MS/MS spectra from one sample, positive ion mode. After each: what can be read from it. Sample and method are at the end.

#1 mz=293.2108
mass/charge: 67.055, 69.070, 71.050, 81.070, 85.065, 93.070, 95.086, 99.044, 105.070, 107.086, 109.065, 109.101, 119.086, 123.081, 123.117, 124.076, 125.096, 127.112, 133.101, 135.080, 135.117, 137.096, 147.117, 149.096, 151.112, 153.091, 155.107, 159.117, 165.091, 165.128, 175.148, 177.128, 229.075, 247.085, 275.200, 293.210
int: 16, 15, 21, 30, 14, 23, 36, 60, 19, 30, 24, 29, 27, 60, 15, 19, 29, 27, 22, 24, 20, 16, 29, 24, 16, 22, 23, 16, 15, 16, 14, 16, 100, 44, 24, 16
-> Ion formula C18H29O3+; adduct and structure open. Estimated probability 1.00. Eluted at 3.0 min.
Peak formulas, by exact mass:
67.055: C5H7+
69.070: C5H9+
71.050: C4H7O+
81.070: C6H9+
85.065: C5H9O+
93.070: C7H9+
95.086: C7H11+ loss of C11H18O3
99.044: C5H7O2+ loss of C13H22O
105.070: C8H9+ loss of C10H20O3
107.086: C8H11+ loss of C10H18O3
109.065: C7H9O+ loss of C11H20O2
109.101: C8H13+ loss of C10H16O3
119.086: C9H11+ loss of C9H18O3
123.081: C8H11O+ loss of C10H18O2
123.117: C9H15+ loss of C9H14O3
125.096: C8H13O+ loss of C10H16O2
127.112: C8H15O+ loss of C10H14O2
133.101: C10H13+ loss of C8H16O3
135.080: C9H11O+ loss of C9H18O2
135.117: C10H15+ loss of C8H14O3
137.096: C9H13O+ loss of C9H16O2
147.117: C11H15+ loss of C7H14O3
149.096: C10H13O+ loss of C8H16O2
151.112: C10H15O+ loss of C8H14O2
153.091: C9H13O2+ loss of C9H16O
155.107: C9H15O2+ loss of C9H14O
159.117: C12H15+ loss of C6H14O3
165.091: C10H13O2+ loss of C8H16O
165.128: C11H17O+ loss of C7H12O2
175.148: C13H19+ loss of C5H10O3
177.128: C12H17O+ loss of C6H12O2
275.200: C18H27O2+ loss of H2O
293.210: C18H29O3+ (precursor)

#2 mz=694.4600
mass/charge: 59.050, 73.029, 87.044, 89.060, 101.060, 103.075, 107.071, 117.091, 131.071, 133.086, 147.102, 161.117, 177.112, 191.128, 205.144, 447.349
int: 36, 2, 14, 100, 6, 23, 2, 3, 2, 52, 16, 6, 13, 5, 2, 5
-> Ion C31H68NO15+, likely [M+NH4]+ of C31H64O15; structure open. Likely class: Organooxygen compounds. Estimated probability 0.84. Eluted at 3.0 min.
Peak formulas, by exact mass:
59.050: C3H7O+
87.044: C4H7O2+
89.060: C4H9O2+
101.060: C5H9O2+
103.075: C5H11O2+
133.086: C6H13O3+
147.102: C7H15O3+
161.117: C8H17O3+
177.112: C8H17O4+
191.128: C9H19O4+

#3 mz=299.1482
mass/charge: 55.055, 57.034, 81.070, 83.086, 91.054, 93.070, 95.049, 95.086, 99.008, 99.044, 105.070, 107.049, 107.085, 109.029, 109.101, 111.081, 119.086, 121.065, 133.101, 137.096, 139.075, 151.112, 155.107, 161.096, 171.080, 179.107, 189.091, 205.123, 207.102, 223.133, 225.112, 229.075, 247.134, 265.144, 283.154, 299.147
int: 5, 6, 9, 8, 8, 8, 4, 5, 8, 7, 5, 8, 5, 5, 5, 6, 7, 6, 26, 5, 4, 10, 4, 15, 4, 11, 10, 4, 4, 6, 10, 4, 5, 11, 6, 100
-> Neutral losses: C6H10O5 to 137.096, C6H12O6 to 119.086. Formula candidates: C15H23O6+ (100% of fragment height). If right, neutral C15H22O6, [M+H]+. Assuming C15H23O6+: assigned ions: 225.112 C12H17O4+, 223.133 C13H19O3+, 207.102 C12H15O3+, 205.123 C13H17O2+, 189.091 C12H13O2+, 179.107 C11H15O2+, 171.080 C12H11O+, 161.096 C11H13O+, 155.107 C9H15O2+, 151.112 C10H15O+, 139.075 C8H11O2+, 137.096 C9H13O+, 133.101 C10H13+, 121.065 C8H9O+, 119.086 C9H11+, 111.081 C7H11O+, 109.101 C8H13+, 109.029 C6H5O2+, 107.085 C8H11+, 107.049 C7H7O+, 105.070 C8H9+, 99.044 C5H7O2+, 99.008 C4H3O3+, 95.086 C7H11+, 95.049 C6H7O+, 93.070 C7H9+, 91.054 C7H7+, 83.086 C6H11+, 81.070 C6H9+, 57.034 C3H5O+, 55.055 C4H7+. Eluted at 3.0 min.

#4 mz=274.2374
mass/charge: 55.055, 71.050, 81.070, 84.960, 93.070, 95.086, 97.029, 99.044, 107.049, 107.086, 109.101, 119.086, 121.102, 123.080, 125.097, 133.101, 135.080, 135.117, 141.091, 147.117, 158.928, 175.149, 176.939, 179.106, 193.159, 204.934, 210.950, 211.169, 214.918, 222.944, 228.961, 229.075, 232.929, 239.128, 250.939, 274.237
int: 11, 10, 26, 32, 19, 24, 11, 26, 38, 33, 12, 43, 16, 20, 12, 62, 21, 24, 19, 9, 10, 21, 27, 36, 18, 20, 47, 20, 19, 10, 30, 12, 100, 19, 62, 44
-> Best ion formula, uncertain: C15H32NO3+. Another ion of the same compound would help confirm this. Estimated probability 0.73. Eluted at 3.0 min.
Peak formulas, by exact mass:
55.055: C4H7+
71.050: C4H7O+
81.070: C6H9+ loss of C9H23NO3
93.070: C7H9+ loss of C8H23NO3
95.086: C7H11+ loss of C8H21NO3
97.029: C5H5O2+ loss of C10H27NO
99.044: C5H7O2+ loss of C10H25NO
107.049: C7H7O+ loss of C8H25NO2
107.086: C8H11+ loss of C7H21NO3
109.101: C8H13+ loss of C7H19NO3
119.086: C9H11+ loss of C6H21NO3
121.102: C9H13+ loss of C6H19NO3
123.080: C8H11O+ loss of C7H21NO2
125.097: C8H13O+ loss of C7H19NO2
133.101: C10H13+ loss of C5H19NO3
135.080: C9H11O+ loss of C6H21NO2
135.117: C10H15+ loss of C5H17NO3
141.091: C8H13O2+ loss of C7H19NO
147.117: C11H15+ loss of C4H17NO3
175.149: C13H19+ loss of C2H13NO3
193.159: C13H21O+ loss of C2H11NO2
211.169: C13H23O2+ loss of C2H9NO
274.237: C15H32NO3+ (precursor)

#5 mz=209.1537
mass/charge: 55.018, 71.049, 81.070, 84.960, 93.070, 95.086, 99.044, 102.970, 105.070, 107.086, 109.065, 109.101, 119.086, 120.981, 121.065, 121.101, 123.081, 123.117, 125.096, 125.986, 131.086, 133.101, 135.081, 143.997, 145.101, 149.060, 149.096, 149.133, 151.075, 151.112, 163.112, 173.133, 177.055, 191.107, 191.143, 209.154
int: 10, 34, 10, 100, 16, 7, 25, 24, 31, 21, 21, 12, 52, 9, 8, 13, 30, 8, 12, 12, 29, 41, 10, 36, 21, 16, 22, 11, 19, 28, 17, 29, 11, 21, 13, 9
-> Ion C13H21O2+, likely [M+H]+ of C13H20O2; structure open. Estimated probability 0.79. Eluted at 2.9 min.
Structure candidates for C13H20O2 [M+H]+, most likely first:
0.10 CC(=O)C=CC12OC1(C)CCCC2(C)C
0.06 CC(=O)C=CC1C(C)=CC(O)CC1(C)C
0.84 other
Peak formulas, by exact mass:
55.018: C3H3O+ loss of C10H18O
71.049: C4H7O+ loss of C9H14O
81.070: C6H9+ loss of C7H12O2
93.070: C7H9+ loss of C6H12O2
95.086: C7H11+ loss of C6H10O2
99.044: C5H7O2+ loss of C8H14
105.070: C8H9+ loss of C5H12O2
107.086: C8H11+ loss of C5H10O2
109.065: C7H9O+ loss of C6H12O
109.101: C8H13+ loss of C5H8O2
119.086: C9H11+ loss of C4H10O2
121.065: C8H9O+ loss of C5H12O
121.101: C9H13+ loss of C4H8O2
123.081: C8H11O+ loss of C5H10O
123.117: C9H15+ loss of C4H6O2
125.096: C8H13O+ loss of C5H8O
131.086: C10H11+ loss of C3H10O2
133.101: C10H13+ loss of C3H8O2
135.081: C9H11O+ loss of C4H10O
145.101: C11H13+ loss of C2H8O2
149.096: C10H13O+ loss of C3H8O
149.133: C11H17+ loss of C2H4O2
151.075: C9H11O2+ loss of C4H10
151.112: C10H15O+ loss of C3H6O
163.112: C11H15O+ loss of C2H6O
173.133: C13H17+ loss of 2 H2O
191.143: C13H19O+ loss of H2O
209.154: C13H21O2+ (precursor)

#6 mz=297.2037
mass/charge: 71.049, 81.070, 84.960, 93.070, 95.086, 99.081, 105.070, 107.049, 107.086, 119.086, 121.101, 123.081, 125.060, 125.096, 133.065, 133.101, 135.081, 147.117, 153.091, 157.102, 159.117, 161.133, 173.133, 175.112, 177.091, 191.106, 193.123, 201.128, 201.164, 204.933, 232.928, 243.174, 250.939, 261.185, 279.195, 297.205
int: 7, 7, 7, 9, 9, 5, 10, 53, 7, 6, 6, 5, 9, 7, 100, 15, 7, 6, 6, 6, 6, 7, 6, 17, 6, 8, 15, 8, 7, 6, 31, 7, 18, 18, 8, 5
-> Best ion formula, uncertain: C17H29O4+. This scan alone may not settle the call. Estimated probability 0.76. Eluted at 2.9 min.
Peak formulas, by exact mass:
71.049: C4H7O+
81.070: C6H9+
93.070: C7H9+
95.086: C7H11+
99.081: C6H11O+ loss of C11H18O3
105.070: C8H9+ loss of C9H20O4
107.049: C7H7O+ loss of C10H22O3
107.086: C8H11+ loss of C9H18O4
119.086: C9H11+ loss of C8H18O4
121.101: C9H13+ loss of C8H16O4
123.081: C8H11O+ loss of C9H18O3
125.060: C7H9O2+ loss of C10H20O2
125.096: C8H13O+ loss of C9H16O3
133.065: C9H9O+ loss of C8H20O3
133.101: C10H13+ loss of C7H16O4
135.081: C9H11O+ loss of C8H18O3
147.117: C11H15+ loss of C6H14O4
153.091: C9H13O2+ loss of C8H16O2
157.102: C12H13+ loss of C5H16O4
159.117: C12H15+ loss of C5H14O4
161.133: C12H17+ loss of C5H12O4
193.123: C12H17O2+ loss of C5H12O2
201.128: C14H17O+ loss of C3H12O3
201.164: C15H21+ loss of C2H8O4
243.174: C17H23O+ loss of 3 H2O
261.185: C17H25O2+ loss of 2 H2O
279.195: C17H27O3+ loss of H2O
297.205: C17H29O4+ (precursor)

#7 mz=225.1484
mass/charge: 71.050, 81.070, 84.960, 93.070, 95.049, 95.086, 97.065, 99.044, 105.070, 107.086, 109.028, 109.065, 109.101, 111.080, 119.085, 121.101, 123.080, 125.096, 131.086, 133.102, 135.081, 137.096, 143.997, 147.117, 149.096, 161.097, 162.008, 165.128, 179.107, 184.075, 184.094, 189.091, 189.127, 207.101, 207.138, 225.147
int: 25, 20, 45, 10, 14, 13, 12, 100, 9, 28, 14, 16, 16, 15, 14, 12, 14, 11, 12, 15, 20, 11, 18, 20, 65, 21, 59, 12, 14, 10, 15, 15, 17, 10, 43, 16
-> Ion C13H21O3+, likely [M+H]+ of C13H20O3; structure open. Estimated probability 0.88. Eluted at 3.0 min.
Peak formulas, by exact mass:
71.050: C4H7O+ loss of C9H14O2
81.070: C6H9+ loss of C7H12O3
93.070: C7H9+ loss of C6H12O3
95.049: C6H7O+ loss of C7H14O2
95.086: C7H11+ loss of C6H10O3
97.065: C6H9O+ loss of C7H12O2
99.044: C5H7O2+ loss of C8H14O
105.070: C8H9+ loss of C5H12O3
107.086: C8H11+ loss of C5H10O3
109.028: C6H5O2+ loss of C7H16O
109.065: C7H9O+ loss of C6H12O2
109.101: C8H13+ loss of C5H8O3
111.080: C7H11O+ loss of C6H10O2
119.085: C9H11+ loss of C4H10O3
121.101: C9H13+ loss of C4H8O3
123.080: C8H11O+ loss of C5H10O2
125.096: C8H13O+ loss of C5H8O2
131.086: C10H11+ loss of C3H10O3
133.102: C10H13+ loss of C3H8O3
135.081: C9H11O+ loss of C4H10O2
137.096: C9H13O+ loss of C4H8O2
147.117: C11H15+ loss of C2H6O3
149.096: C10H13O+ loss of C3H8O2
161.097: C11H13O+ loss of C2H8O2
165.128: C11H17O+ loss of C2H4O2
179.107: C11H15O2+ loss of C2H6O
189.127: C13H17O+ loss of 2 H2O
207.138: C13H19O2+ loss of H2O
225.147: C13H21O3+ (precursor)

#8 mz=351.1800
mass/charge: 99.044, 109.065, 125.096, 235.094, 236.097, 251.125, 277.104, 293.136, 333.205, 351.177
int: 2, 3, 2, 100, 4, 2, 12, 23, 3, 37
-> Ion C17H28NaO6+, likely [M+Na]+ of C17H28O6; structure open. Estimated probability 0.89. Eluted at 3.1 min.
Peak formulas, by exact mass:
235.094: C11H16NaO4+ loss of C6H12O2
277.104: C13H18NaO5+ loss of C4H10O
293.136: C14H22NaO5+ loss of C3H6O
351.177: C17H28NaO6+ (precursor)

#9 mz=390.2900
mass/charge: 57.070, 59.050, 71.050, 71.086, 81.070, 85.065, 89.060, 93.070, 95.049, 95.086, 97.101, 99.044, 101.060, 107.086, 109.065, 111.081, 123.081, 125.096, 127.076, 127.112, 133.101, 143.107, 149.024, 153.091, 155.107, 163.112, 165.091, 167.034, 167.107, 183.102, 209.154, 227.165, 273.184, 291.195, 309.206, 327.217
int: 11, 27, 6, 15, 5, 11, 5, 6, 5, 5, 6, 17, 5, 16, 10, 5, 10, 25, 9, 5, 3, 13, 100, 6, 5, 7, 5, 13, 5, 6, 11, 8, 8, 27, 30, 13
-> By mass alone: 109.065 C7H9O+, 107.086 C8H11+, 97.101 C7H13+, 93.070 C7H9+, 81.070 C6H9+, 71.086 C5H11+, 71.050 C4H7O+, 59.050 C3H7O+, 57.070 C4H9+. Eluted at 3.0 min.

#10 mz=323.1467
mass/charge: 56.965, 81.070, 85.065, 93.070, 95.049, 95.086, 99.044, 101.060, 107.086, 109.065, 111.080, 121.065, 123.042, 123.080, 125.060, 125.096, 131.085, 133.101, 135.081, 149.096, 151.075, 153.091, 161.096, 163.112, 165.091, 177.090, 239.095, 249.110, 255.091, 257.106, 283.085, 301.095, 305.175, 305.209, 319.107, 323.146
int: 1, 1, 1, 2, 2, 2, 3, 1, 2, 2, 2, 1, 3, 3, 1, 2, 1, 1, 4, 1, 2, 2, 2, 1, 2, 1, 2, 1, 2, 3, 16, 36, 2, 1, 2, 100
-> Best ion formula, uncertain: C15H24NaO6+. Another ion of the same compound would help confirm this. Eluted at 3.0 min.

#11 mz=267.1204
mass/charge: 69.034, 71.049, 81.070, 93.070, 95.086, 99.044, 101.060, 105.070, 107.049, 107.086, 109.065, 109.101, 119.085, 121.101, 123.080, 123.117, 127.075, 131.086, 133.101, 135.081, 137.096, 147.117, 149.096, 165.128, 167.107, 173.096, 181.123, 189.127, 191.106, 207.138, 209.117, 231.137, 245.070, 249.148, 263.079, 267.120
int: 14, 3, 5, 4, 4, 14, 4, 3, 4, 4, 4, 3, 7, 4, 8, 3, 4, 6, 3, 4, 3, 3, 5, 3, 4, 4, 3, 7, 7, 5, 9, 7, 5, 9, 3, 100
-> Ion C12H20NaO5+, likely [M+Na]+ of C12H20O5; structure open. Estimated probability 0.84. Eluted at 2.9 min.
Peak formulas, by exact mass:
69.034: C4H5O+ loss of C8H15NaO4
71.049: C4H7O+ loss of C8H13NaO4
81.070: C6H9+ loss of C6H11NaO5
93.070: C7H9+ loss of C5H11NaO5
95.086: C7H11+ loss of C5H9NaO5
99.044: C5H7O2+ loss of C7H13NaO3
101.060: C5H9O2+ loss of C7H11NaO3
105.070: C8H9+ loss of C4H11NaO5
107.049: C7H7O+ loss of C5H13NaO4
107.086: C8H11+ loss of C4H9NaO5
109.065: C7H9O+ loss of C5H11NaO4
109.101: C8H13+ loss of C4H7NaO5
119.085: C9H11+ loss of C3H9NaO5
121.101: C9H13+ loss of C3H7NaO5
123.080: C8H11O+ loss of C4H9NaO4
123.117: C9H15+ loss of C3H5NaO5
127.075: C7H11O2+ loss of C5H9NaO3
131.086: C10H11+ loss of C2H9NaO5
133.101: C10H13+ loss of C2H7NaO5
135.081: C9H11O+ loss of C3H9NaO4
137.096: C9H13O+ loss of C3H7NaO4
147.117: C11H15+ loss of CH5NaO5
149.096: C10H13O+ loss of C2H7NaO4
165.128: C11H17O+ loss of CH3NaO4
167.107: C10H15O2+ loss of C2H5NaO3
173.096: C12H13O+ loss of H7NaO4
181.123: C11H17O2+ loss of CH3NaO3
191.106: C12H15O2+ loss of H5NaO3
209.117: C12H17O3+ loss of H3NaO2
267.120: C12H20NaO5+ (precursor)

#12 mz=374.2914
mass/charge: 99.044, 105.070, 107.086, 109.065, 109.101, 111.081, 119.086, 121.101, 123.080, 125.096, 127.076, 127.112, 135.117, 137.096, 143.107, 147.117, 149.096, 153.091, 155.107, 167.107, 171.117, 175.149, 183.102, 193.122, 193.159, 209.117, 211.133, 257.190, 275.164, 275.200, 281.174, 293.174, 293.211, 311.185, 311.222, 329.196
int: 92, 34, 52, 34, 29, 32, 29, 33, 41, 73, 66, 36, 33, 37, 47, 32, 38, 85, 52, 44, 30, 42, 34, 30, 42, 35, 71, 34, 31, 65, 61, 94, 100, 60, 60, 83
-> Best ion formula, uncertain: C20H40NO5+. The call may need more than this one scan. Estimated probability 0.60. Eluted at 3.0 min.
Peak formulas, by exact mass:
99.044: C5H7O2+
105.070: C8H9+
107.086: C8H11+
109.065: C7H9O+
109.101: C8H13+
111.081: C7H11O+
119.086: C9H11+
121.101: C9H13+
123.080: C8H11O+
125.096: C8H13O+
127.076: C7H11O2+
127.112: C8H15O+
135.117: C10H15+
137.096: C9H13O+
143.107: C8H15O2+
147.117: C11H15+
149.096: C10H13O+
153.091: C9H13O2+
155.107: C9H15O2+
167.107: C10H15O2+
171.117: C13H15+
175.149: C13H19+ loss of C7H21NO5
183.102: C10H15O3+ loss of C10H25NO2
193.122: C12H17O2+ loss of C8H23NO3
193.159: C13H21O+ loss of C7H19NO4
257.190: C18H25O+ loss of C2H15NO4
275.200: C18H27O2+ loss of C2H13NO3
293.211: C18H29O3+ loss of C2H11NO2
311.222: C18H31O4+ loss of C2H9NO

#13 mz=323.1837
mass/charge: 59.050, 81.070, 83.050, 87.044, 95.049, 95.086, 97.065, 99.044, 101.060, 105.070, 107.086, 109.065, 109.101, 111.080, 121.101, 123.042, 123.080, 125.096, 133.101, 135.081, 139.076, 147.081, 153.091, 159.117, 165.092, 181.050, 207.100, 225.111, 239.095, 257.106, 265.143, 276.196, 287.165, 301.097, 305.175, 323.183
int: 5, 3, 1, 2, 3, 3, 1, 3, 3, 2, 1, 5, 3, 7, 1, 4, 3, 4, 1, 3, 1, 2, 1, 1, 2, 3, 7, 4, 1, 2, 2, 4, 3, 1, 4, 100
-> Ion formula C18H27O5+; adduct and structure open. This scan alone may not settle the call. Estimated probability 0.93. Eluted at 2.9 min.
Peak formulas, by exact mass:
59.050: C3H7O+
81.070: C6H9+
83.050: C5H7O+
87.044: C4H7O2+
95.049: C6H7O+
95.086: C7H11+
97.065: C6H9O+
99.044: C5H7O2+
101.060: C5H9O2+
105.070: C8H9+
107.086: C8H11+
109.065: C7H9O+
109.101: C8H13+
111.080: C7H11O+
121.101: C9H13+
123.080: C8H11O+
125.096: C8H13O+ loss of C10H14O4
133.101: C10H13+ loss of C8H14O5
135.081: C9H11O+ loss of C9H16O4
139.076: C8H11O2+ loss of C10H16O3
147.081: C10H11O+ loss of C8H16O4
153.091: C9H13O2+ loss of C9H14O3
159.117: C12H15+ loss of C6H12O5
165.092: C10H13O2+ loss of C8H14O3
181.050: C9H9O4+ loss of C9H18O
265.143: C15H21O4+ loss of C3H6O
287.165: C18H23O3+ loss of 2 H2O
305.175: C18H25O4+ loss of H2O
323.183: C18H27O5+ (precursor)

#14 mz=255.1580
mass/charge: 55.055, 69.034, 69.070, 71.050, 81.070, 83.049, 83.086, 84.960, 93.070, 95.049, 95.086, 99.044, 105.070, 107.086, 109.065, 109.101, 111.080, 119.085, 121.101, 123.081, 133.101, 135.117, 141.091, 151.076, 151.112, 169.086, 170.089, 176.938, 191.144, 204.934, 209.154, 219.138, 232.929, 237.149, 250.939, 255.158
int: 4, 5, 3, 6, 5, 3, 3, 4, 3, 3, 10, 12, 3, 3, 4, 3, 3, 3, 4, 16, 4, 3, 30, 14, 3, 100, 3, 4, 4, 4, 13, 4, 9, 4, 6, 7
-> Ion C14H23O4+, likely [M+H]+ of C14H22O4; structure open. Estimated probability 0.89. Eluted at 3.1 min.
Peak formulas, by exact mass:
69.034: C4H5O+ loss of C10H18O3
71.050: C4H7O+ loss of C10H16O3
81.070: C6H9+ loss of C8H14O4
95.086: C7H11+ loss of C7H12O4
99.044: C5H7O2+ loss of C9H16O2
109.065: C7H9O+ loss of C7H14O3
123.081: C8H11O+ loss of C6H12O3
141.091: C8H13O2+ loss of C6H10O2
151.076: C9H11O2+ loss of C5H12O2
169.086: C9H13O3+ loss of C5H10O
209.154: C13H21O2+ loss of CH2O2
237.149: C14H21O3+ loss of H2O
255.158: C14H23O4+ (precursor)

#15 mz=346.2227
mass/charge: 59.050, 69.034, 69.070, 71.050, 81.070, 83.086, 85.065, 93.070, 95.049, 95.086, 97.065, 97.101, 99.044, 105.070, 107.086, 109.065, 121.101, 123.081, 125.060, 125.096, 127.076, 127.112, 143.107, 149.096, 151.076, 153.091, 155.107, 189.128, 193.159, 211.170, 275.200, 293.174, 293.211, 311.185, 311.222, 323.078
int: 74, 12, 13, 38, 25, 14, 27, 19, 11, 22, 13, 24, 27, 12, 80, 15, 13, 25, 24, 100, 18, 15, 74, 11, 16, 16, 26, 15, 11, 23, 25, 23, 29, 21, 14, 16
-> Ion C17H32NO6+, likely [M+NH4]+ of C17H28O6; structure open. Estimated probability 0.85. Eluted at 3.0 min.
Peak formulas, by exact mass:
59.050: C3H7O+
69.034: C4H5O+
69.070: C5H9+
71.050: C4H7O+
81.070: C6H9+
83.086: C6H11+
85.065: C5H9O+
93.070: C7H9+
95.049: C6H7O+
95.086: C7H11+
97.065: C6H9O+
97.101: C7H13+
99.044: C5H7O2+
105.070: C8H9+
107.086: C8H11+
109.065: C7H9O+
121.101: C9H13+
123.081: C8H11O+
125.060: C7H9O2+
125.096: C8H13O+
127.076: C7H11O2+
127.112: C8H15O+
143.107: C8H15O2+
149.096: C10H13O+ loss of C7H19NO5
151.076: C9H11O2+ loss of C8H21NO4
153.091: C9H13O2+ loss of C8H19NO4
155.107: C9H15O2+ loss of C8H17NO4
189.128: C13H17O+ loss of C4H15NO5
193.159: C13H21O+ loss of C4H11NO5
211.170: C13H23O2+ loss of C4H9NO4
293.174: C17H25O4+ loss of 2 H2O + NH3
311.185: C17H27O5+ loss of H2O + NH3

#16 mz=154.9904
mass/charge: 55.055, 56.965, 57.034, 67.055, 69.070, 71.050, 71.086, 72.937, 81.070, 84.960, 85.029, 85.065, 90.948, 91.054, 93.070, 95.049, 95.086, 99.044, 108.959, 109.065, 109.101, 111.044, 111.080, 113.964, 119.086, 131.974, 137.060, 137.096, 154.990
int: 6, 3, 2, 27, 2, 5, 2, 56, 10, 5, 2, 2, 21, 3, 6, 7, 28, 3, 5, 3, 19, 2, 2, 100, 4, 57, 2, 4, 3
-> Likely iron adduct ion: FeC4H7N2O+. Estimated probability 0.95. Eluted at 3.1 min.

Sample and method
Organism: Homo sapiens
MS platform: Q Exactive
Study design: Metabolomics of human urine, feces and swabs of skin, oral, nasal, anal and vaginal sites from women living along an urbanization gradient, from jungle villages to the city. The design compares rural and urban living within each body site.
Sample: clinical group: healthy; material: nasal cavity; extract: ethanol-water (9:1); method: C18 positive ESI, Q Exactive
Dataset: Amerindians UrbanizationGradient
